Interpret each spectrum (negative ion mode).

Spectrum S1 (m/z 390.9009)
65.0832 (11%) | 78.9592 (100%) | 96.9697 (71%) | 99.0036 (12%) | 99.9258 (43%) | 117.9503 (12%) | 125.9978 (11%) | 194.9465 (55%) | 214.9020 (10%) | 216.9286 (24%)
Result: Reads as inorganic or metal-containing ion. RT = 9.4 min Collision energy 57.

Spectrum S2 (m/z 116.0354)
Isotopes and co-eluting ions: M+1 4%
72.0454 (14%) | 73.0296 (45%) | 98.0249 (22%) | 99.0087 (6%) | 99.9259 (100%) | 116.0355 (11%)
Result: The ion is C4H6NO3-. RT = 9.4 min Collision energy 57.

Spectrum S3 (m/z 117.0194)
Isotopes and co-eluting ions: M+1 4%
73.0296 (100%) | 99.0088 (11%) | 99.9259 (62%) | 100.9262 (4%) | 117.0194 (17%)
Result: [M-H]- of C4H6O4, probably Succinic acid, O=C(O)CCC(=O)O. RT = 9.4 min Collision energy 57.
Peak assignments: 73.0296 C3H5O2- (CO2 lost); 99.0088 C4H3O3- (H2O lost); 117.0194 C4H5O4- precursor
Chance of each structure for C4H6O4 [M-H]-: 75% Succinic acid, O=C(O)CCC(=O)O; 25% none of these

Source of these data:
Study organism: Eggerthella lenta
MS platform: Thermo Q Exactive HF hybrid Orbitrap
Sample metadata: arg group: R; material: Bacterial culture supernatant; time: 44; time point: TP3; strain: 2243
Dataset: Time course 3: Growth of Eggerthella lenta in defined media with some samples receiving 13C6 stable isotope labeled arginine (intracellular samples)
